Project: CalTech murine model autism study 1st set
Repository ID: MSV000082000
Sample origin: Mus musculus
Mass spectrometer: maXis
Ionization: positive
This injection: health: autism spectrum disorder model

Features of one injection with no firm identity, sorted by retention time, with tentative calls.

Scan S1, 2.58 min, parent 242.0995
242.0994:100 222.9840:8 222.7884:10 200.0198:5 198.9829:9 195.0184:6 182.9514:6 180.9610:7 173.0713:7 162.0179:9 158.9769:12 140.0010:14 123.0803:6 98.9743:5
The ion is C9H17NNaO5+. This ion alone may not settle the call.

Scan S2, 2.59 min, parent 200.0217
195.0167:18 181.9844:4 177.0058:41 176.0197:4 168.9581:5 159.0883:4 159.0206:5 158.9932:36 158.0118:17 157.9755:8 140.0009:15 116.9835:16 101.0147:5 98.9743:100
Reads as calcium adduct ion (CaC6H10NO4+). (p = 0.97)

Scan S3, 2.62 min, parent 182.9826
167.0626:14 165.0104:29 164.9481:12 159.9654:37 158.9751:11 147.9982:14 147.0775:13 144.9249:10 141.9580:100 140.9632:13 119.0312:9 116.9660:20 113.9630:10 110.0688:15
Likely inorganic or metal-containing ion. This scan alone may not settle the call. (p = 0.65)

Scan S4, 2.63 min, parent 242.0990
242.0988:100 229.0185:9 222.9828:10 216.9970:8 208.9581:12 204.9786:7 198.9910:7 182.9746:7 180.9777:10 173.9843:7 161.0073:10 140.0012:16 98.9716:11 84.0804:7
The ion is C9H17NNaO5+. This ion alone may not settle the call.

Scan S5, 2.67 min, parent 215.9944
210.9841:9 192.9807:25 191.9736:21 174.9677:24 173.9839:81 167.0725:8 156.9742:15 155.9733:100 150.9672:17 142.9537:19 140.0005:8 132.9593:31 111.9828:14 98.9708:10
Likely inorganic or metal-containing ion. (p = 0.80)

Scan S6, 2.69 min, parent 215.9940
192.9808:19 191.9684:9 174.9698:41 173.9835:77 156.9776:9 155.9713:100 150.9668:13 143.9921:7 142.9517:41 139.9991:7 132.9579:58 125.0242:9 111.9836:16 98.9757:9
Likely inorganic or metal-containing ion. (p = 0.80)

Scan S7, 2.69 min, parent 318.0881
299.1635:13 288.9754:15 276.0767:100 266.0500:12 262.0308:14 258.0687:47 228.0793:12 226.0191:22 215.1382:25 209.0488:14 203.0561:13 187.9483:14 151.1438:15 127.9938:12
Ion formula probably C17H17ClNO3+.

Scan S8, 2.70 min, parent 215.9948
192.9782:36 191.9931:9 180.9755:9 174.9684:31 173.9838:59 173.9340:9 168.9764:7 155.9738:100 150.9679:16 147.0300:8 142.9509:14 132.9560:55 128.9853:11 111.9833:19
Likely inorganic or metal-containing ion. (p = 0.80)

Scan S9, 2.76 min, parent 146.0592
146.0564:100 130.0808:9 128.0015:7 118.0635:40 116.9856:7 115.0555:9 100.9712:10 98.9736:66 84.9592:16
Losses from the precursor: CO to 118.0635. Small ions: 118.0635 C8H8N+. No confident formula. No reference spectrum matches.

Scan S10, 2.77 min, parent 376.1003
376.0991:53[C12H19N5O7P+ (precursor)] 368.9846:12 319.8855:14 258.0752:18[C10H15N2O4P+•] 219.1290:12 214.1655:13 201.1205:14 200.0612:19 188.0695:22 173.0190:13 146.0602:13 136.0607:100[C5H6N5+] 104.0696:12[C4H10NO2+] 97.0277:12[C5H5O2+]
Likely formula C12H18N5O7P ([M+H]+, ion C12H19N5O7P+). This scan alone may not settle the call. (p = 0.74).
Candidates for C12H18N5O7P [M+H]+, with the chance of each: 19% CCOP(=O)(O)OCC1OC(n2cnc3c(N)ncnc32)C(O)C1O | 81% something else

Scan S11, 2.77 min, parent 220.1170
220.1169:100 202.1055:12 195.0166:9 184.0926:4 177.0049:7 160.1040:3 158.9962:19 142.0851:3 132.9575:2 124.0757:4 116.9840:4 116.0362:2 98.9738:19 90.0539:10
The ion is C9H18NO5+.

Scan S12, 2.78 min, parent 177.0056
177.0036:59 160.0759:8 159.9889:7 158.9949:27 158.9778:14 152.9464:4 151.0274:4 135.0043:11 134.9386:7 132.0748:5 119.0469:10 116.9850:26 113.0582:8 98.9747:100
Likely inorganic or metal-containing ion. (p = 0.80)

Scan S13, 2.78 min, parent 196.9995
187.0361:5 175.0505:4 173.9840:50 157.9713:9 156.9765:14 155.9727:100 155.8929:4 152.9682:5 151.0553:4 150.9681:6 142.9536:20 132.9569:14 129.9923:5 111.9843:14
Likely inorganic or metal-containing ion. (p = 0.80)

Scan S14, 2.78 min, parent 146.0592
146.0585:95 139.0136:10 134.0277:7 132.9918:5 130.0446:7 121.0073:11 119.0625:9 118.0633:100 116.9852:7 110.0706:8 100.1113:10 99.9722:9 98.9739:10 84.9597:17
Ion formula probably C9H8NO+. This scan alone may not settle the call.

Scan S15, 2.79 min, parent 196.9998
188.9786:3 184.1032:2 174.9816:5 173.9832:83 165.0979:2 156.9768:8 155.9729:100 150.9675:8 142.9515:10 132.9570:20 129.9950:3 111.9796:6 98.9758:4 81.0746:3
Likely inorganic or metal-containing ion. (p = 0.80)

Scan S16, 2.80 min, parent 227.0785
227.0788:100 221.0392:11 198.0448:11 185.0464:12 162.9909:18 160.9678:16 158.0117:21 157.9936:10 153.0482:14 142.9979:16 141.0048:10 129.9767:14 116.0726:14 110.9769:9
The ion is C11H12N2NaO2+. This ion alone may not settle the call.

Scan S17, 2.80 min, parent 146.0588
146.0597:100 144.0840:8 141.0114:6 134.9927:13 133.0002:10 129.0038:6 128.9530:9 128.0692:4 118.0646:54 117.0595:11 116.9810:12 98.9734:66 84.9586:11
The ion is C9H8NO+. This scan alone may not settle the call.

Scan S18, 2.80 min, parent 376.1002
376.0981:25[C12H19N5O7P+ (precursor)] 374.2141:7 343.0294:7 332.0074:7 276.0794:13 258.0658:11 205.0954:40[C11H13N2O2+ loss of CH6N3O5P] 188.0699:21 149.0673:7 146.9376:8 146.0596:7[C9H8NO+] 137.0642:13 136.0609:100[C5H6N5+] 132.0790:12[C9H10N+]
Likely formula C12H18N5O7P ([M+H]+, ion C12H19N5O7P+). Class: Purine nucleotides. This scan alone may not settle the call. (p = 0.83).
Candidates for C12H18N5O7P [M+H]+, with the chance of each: 21% CCOP(=O)(O)OCC1OC(n2cnc3c(N)ncnc32)C(O)C1O | 79% something else

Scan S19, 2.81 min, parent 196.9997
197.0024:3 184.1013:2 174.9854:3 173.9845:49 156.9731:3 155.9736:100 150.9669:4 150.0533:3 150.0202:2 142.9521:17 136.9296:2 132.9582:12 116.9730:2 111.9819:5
Likely inorganic or metal-containing ion. (p = 0.80)

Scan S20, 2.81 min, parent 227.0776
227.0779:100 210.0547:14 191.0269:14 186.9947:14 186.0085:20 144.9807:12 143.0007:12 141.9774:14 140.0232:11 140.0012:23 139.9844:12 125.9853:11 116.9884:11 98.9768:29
Ion formula probably C11H12N2NaO2+. This ion alone may not settle the call. Much of the strong signal is not assigned to this ion.

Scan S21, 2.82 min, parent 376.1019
376.0974:30[C12H19N5O7P+ (precursor)] 374.2106:18 319.0349:10 317.0717:10 306.7813:9 269.9890:10 229.0972:9 228.1266:12 215.1359:9 209.0577:11 205.0986:21[C9H18O3P+ loss of C3HN5O4] 188.0657:25[C6H10N3O4+ loss of C6H9N2O3P] 136.0607:100[C5H6N5+] 116.0326:10[C4H6NO3+]
Likely formula C12H18N5O7P ([M+H]+, ion C12H19N5O7P+). This scan alone may not settle the call. (p = 0.80).
Candidates for C12H18N5O7P [M+H]+, with the chance of each: 19% CCOP(=O)(O)OCC1OC(n2cnc3c(N)ncnc32)C(O)C1O | 81% something else

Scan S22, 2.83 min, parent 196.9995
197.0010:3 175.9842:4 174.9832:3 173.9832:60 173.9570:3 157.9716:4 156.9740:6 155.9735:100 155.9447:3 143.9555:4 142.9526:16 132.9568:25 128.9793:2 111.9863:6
Likely inorganic or metal-containing ion. (p = 0.80)

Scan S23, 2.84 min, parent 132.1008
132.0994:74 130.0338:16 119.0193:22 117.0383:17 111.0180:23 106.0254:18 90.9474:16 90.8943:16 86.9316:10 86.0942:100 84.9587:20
Ion formula probably C6H14NO2+. This scan alone may not settle the call.

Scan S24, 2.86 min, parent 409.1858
332.1901:7 299.0055:8 261.0556:7 241.9390:8 206.9252:7 205.0951:91[C11H13N2O2+] 189.0778:20[C11H11NO2+•] 188.0684:100 174.8937:9 147.0727:7 144.0793:8[C10H10N+] 136.0764:7 132.0792:11[C9H10N+] 119.0499:13
Ion formula probably C22H25N4O4+. (p = 0.87)

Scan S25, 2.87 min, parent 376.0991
376.1002:46[C12H19N5O7P+ (precursor)] 340.1488:6 337.9515:6 316.9799:5 250.9740:6 247.0195:8 225.0644:6 205.0695:5 204.0029:6 188.0667:10[C4H15NO5P+ loss of C8H4N4O2] 137.0578:12 136.0613:100[C5H6N5+] 133.0809:6 97.0286:16[C5H5O2+]
Likely formula C12H18N5O7P ([M+H]+, ion C12H19N5O7P+). This scan alone may not settle the call. (p = 0.82).
Candidates for C12H18N5O7P [M+H]+, with the chance of each: 21% CCOP(=O)(O)OCC1OC(n2cnc3c(N)ncnc32)C(O)C1O | 79% something else

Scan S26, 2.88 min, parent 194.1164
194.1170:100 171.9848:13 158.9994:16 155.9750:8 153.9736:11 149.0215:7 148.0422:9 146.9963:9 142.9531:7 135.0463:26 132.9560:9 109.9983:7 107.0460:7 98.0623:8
Ion formula probably C11H16NO2+. This scan alone may not settle the call.

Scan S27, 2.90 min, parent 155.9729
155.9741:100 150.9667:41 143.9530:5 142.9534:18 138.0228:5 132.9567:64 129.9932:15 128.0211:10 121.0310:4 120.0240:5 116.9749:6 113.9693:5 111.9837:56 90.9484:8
Likely inorganic or metal-containing ion. (p = 0.80)

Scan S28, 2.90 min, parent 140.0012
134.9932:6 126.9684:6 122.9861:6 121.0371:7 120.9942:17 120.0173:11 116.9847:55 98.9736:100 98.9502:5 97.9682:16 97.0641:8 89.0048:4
Likely inorganic or metal-containing ion. (p = 0.80)

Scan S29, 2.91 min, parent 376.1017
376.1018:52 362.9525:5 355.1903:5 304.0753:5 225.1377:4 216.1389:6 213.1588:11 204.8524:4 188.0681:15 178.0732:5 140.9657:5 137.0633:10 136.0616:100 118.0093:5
Likely formula C12H18N5O7P ([M+H]+, ion C12H19N5O7P+). Class: Purine nucleotides. This scan alone may not settle the call. (p = 0.89).
Candidates for C12H18N5O7P [M+H]+, with the chance of each: 21% CCOP(=O)(O)OCC1OC(n2cnc3c(N)ncnc32)C(O)C1O | 79% something else
